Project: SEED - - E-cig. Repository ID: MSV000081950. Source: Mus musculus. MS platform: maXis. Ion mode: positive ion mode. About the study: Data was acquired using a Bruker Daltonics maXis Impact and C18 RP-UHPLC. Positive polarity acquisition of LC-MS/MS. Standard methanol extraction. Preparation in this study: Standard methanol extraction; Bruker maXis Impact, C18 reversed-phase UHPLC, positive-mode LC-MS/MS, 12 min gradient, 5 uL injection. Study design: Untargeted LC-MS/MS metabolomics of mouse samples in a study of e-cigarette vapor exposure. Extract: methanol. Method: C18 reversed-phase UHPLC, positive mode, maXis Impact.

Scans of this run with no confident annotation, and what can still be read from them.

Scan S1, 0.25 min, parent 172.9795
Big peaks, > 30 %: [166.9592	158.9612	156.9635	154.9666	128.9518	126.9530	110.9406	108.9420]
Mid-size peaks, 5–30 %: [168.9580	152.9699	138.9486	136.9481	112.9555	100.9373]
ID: Reads as inorganic or metal-containing ion.

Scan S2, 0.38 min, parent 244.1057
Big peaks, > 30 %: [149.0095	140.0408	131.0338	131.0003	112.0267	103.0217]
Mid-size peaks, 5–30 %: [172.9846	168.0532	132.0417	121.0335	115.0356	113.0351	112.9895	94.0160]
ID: Formula: undetermined. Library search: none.

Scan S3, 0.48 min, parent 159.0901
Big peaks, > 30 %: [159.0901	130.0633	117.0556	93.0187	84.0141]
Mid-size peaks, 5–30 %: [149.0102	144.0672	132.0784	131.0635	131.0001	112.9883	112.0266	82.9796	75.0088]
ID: Mass differences fit HCN to 132.0784. Main product ions: 132.0784 C9H10N+, 130.0633 C9H8N+. Ion C10H11N2+, likely [M+H]+ of C10H10N2; structure open.
Ranked candidates for C10H10N2 [M+H]+: Nicotyrine, Cn1cccc1-c1cccnc1: 22%; none of these: 78%

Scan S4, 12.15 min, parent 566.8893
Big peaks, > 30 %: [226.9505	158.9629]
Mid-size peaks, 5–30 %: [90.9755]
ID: Reads as inorganic or metal-containing ion.
